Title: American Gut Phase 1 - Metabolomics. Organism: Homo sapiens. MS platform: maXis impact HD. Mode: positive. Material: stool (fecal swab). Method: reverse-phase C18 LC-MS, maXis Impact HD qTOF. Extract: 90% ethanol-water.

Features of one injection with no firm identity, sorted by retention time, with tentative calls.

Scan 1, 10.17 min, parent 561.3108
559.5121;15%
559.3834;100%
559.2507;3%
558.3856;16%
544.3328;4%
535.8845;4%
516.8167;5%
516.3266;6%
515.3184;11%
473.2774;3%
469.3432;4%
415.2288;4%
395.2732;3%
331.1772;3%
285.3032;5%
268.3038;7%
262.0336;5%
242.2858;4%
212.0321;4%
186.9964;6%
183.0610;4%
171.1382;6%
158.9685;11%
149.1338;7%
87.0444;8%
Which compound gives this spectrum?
Fragments with one fitting formula: 171.1382 C10H19O2+, 87.0444 C4H7O2+. Formula: undetermined. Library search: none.

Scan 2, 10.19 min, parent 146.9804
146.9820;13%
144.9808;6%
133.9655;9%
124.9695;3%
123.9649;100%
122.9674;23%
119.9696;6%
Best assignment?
Reads as inorganic or metal-containing ion. (p = 0.80)

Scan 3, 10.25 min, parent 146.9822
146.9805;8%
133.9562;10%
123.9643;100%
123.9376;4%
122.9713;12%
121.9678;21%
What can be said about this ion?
Reads as inorganic or metal-containing ion. (p = 0.80)

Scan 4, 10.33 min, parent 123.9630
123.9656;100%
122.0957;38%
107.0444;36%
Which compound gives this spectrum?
Reads as inorganic or metal-containing ion. This scan alone may not settle the call. (p = 0.50)

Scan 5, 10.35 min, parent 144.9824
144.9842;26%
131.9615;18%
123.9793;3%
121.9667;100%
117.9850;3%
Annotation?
Reads as inorganic or metal-containing ion. (p = 0.80)

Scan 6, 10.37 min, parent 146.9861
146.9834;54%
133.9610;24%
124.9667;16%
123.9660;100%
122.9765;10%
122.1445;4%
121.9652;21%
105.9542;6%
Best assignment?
Reads as inorganic or metal-containing ion. (p = 0.80)

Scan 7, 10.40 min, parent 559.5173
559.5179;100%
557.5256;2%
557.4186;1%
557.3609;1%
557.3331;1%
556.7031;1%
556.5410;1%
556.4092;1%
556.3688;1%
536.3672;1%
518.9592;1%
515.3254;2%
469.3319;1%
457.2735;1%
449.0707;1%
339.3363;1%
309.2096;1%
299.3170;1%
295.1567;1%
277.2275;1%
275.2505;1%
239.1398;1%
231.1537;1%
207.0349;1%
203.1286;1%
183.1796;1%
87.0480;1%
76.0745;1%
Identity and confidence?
Best ion formula, uncertain: C34H68N2NaO2+. Another ion of the same compound would help confirm this.

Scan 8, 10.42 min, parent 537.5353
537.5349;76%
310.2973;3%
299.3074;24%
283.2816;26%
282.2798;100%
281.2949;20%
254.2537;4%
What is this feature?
Tentatively N-[2-(hexadecanoylamino)ethyl]hexadecanamide, CCCCCCCCCCCCCCCC(=O)NCCNC(=O)CCCCCCCCCCCCCCC or a related isomer (C34H68N2O2, [M+H]+). Class: Fatty Acyls. This scan alone may not settle the call. (p = 0.63).
Chance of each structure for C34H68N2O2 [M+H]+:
- N-[2-(hexadecanoylamino)ethyl]hexadecanamide, CCCCCCCCCCCCCCCC(=O)NCCNC(=O)CCCCCCCCCCCCCCC, p=0.63
- something else, p=0.37
Peak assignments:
- 281.2949 C18H37N2+
- 282.2798 C18H36NO+
- 537.5349 C34H69N2O2+ (precursor)

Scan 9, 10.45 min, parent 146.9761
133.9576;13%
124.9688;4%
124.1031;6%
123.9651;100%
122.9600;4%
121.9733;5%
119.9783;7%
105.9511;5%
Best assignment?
Reads as inorganic or metal-containing ion. (p = 0.80)

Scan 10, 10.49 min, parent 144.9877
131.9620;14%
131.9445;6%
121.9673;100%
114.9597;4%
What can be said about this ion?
Reads as inorganic or metal-containing ion. This scan alone may not settle the call. (p = 0.61)
